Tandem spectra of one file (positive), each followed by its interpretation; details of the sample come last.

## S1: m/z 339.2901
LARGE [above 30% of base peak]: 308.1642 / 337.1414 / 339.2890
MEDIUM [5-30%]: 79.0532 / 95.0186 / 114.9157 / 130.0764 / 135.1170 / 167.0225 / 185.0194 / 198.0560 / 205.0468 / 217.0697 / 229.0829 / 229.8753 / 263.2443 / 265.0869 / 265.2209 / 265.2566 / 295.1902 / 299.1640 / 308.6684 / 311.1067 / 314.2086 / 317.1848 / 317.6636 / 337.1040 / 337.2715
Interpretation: Composition C21H39O3+; not identified further. This scan alone may not settle the call. Some main peaks are unassigned, so the spectrum may be mixed. RT 544 s.

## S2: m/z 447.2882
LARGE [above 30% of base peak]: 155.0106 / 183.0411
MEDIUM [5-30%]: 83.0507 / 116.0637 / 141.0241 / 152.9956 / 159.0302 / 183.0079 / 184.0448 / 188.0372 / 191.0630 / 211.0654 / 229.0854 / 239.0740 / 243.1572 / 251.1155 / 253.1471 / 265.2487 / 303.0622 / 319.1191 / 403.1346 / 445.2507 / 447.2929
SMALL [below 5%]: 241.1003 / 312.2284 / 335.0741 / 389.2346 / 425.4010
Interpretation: Best ion formula, uncertain: C23H44O6P+. Another ion of the same compound would help confirm this. Estimated probability 0.58. RT 545 s.
Fragment ions: 155.0106 C3H8O5P+; 183.0411 C5H12O5P+

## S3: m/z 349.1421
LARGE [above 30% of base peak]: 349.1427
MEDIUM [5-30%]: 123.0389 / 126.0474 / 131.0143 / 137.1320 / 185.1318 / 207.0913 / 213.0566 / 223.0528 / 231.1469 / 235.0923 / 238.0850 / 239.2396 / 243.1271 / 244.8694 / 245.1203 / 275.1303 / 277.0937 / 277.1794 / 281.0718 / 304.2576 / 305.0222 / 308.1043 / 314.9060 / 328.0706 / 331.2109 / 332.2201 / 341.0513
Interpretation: Best ion formula, uncertain: C20H22NaO4+. This scan alone may not settle the call. RT 545 s.

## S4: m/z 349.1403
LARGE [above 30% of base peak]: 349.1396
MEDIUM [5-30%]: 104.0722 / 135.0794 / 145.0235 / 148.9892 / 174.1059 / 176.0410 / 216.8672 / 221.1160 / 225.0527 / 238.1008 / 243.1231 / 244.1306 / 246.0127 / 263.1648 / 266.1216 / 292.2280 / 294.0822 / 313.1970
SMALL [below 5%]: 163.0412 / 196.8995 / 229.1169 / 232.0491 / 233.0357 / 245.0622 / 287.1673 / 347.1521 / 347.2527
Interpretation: Best ion formula, uncertain: C20H22NaO4+. This scan alone may not settle the call. RT 547 s.

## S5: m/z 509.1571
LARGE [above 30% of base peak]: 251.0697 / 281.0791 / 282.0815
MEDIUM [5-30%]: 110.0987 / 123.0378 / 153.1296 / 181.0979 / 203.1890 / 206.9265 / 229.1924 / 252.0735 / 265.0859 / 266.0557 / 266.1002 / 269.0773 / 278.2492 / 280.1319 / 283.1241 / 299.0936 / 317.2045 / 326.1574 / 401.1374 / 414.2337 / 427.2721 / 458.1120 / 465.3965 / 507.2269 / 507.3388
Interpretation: Ion C29H26NaO7+, likely [M+Na]+ of C29H26O7; structure open. This scan alone may not settle the call. Estimated probability 0.86. RT 550 s.
Fragment ions: 251.0697 C16H11O3+; 265.0859 C17H13O3+; 269.0773 C14H14NaO4+; 281.0791 C15H14NaO4+

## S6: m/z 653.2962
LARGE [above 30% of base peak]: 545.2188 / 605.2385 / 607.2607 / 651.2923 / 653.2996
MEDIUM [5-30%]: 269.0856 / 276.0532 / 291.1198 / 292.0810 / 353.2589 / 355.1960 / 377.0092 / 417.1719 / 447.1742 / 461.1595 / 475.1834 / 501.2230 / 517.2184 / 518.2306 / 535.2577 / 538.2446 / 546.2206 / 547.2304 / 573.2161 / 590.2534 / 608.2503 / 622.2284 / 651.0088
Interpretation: Best ion formula, uncertain: C37H41N4O7+. This scan alone may not settle the call. Estimated probability 0.85. RT 550 s.
Fragment ions: 291.1198 C11H19N2O7+; 292.0810 C14H14NO6+; 353.2589 C23H33N2O+; 355.1960 C16H27N4O5+; 447.1742 C34H23O+; 501.2230 C29H31N3O5+•; 517.2184 C29H31N3O6+•; 535.2577 C34H35N2O4+; 538.2446 C33H34N2O5+•; 545.2188 C35H31NO5+•; 547.2304 C30H33N3O7+•; 573.2161 C36H31NO6+•; 605.2385 C35H33N4O6+ (C2H8O lost); 608.2503 C36H36N2O7+•

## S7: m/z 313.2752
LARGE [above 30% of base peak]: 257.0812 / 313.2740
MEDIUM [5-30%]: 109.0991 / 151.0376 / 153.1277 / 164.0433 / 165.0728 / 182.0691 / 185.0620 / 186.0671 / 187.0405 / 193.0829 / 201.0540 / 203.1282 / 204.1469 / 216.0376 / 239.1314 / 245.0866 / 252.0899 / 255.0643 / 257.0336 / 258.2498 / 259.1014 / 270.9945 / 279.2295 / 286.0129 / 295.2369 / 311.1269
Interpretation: Best ion formula, uncertain: C19H37O3+. This scan alone may not settle the call. Some main peaks are unassigned, so the spectrum may be mixed. RT 551 s.

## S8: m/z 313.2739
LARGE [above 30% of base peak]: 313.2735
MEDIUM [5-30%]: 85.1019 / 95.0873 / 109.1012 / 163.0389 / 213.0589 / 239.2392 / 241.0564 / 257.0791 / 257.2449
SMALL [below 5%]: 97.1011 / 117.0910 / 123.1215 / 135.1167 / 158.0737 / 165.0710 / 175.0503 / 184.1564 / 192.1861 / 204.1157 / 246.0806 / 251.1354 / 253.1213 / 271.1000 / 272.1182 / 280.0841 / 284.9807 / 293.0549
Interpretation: Best ion formula, uncertain: C19H37O3+. RT 552 s.

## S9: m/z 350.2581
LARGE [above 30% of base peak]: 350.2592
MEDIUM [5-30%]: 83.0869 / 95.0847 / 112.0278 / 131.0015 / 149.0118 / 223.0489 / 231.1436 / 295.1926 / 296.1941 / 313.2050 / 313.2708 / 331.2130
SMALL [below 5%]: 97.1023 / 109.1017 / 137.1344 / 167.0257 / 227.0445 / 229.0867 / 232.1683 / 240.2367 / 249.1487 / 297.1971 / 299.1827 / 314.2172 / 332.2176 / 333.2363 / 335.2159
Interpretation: Low-mass fragments fit 109.1017 C8H13+, 95.0847 C7H11+. No confident formula. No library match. RT 553 s.

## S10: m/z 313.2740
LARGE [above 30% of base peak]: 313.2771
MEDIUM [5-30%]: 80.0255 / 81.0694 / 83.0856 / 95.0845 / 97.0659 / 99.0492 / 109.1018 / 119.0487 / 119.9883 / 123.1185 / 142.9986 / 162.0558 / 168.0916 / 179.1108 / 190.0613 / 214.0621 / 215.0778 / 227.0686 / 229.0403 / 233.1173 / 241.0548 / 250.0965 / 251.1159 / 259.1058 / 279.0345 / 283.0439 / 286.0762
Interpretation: Low-mass fragments fit 109.1018 C8H13+, 83.0856 C6H11+, 81.0694 C6H9+. No confident formula. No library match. RT 554 s.

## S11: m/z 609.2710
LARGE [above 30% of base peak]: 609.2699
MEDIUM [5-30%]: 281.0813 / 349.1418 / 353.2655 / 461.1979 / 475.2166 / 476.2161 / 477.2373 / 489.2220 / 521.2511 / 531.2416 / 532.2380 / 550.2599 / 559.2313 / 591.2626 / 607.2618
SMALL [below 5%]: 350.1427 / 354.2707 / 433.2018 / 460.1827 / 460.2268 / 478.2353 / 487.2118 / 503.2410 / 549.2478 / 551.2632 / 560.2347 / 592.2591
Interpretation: Composition C35H37N4O6+; not identified further. RT 555 s.

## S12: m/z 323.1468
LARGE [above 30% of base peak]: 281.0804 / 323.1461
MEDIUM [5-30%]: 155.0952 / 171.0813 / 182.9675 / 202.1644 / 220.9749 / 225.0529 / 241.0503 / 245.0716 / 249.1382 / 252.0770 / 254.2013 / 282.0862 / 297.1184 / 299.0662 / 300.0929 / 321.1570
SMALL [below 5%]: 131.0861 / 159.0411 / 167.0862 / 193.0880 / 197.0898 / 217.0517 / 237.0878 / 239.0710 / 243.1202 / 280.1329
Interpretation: Best ion formula, uncertain: C15H24NaO6+. The call may need more than this one scan. RT 556 s.

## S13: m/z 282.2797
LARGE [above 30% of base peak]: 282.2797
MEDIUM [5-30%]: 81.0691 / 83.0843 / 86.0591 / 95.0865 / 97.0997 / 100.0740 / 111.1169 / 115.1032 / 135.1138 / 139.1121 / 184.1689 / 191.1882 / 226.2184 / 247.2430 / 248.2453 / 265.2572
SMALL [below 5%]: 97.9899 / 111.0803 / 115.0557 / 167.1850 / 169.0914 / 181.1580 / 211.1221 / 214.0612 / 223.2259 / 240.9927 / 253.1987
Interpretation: Ion C18H36NO+, likely [M+H]+ of C18H35NO; structure open. RT 557 s.

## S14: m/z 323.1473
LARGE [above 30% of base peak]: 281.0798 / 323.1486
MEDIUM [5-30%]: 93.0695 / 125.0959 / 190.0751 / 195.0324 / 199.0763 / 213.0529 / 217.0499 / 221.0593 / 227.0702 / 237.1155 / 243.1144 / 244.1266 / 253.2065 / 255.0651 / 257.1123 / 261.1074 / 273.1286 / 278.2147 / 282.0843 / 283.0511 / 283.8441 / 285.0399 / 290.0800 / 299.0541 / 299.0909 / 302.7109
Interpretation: Low-mass fragments fit 125.0959 C8H13O+, 93.0695 C7H9+. No confident formula. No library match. RT 557 s.

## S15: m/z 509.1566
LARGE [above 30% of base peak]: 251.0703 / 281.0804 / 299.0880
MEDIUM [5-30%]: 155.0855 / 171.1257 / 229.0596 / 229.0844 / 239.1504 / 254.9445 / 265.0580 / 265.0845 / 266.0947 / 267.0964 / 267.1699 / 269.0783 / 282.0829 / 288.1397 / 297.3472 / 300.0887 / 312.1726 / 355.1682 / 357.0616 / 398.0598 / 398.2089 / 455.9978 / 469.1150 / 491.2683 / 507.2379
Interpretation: Low-mass fragments fit 155.0855 C12H11+. No confident formula. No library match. RT 557 s.

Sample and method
Species: Citrus sinensis
Instrument: maXis 4G
Preparation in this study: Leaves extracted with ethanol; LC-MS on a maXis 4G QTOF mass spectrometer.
Material: leaf
Method: maXis 4G LC-MS
Extract: ethanol
Title: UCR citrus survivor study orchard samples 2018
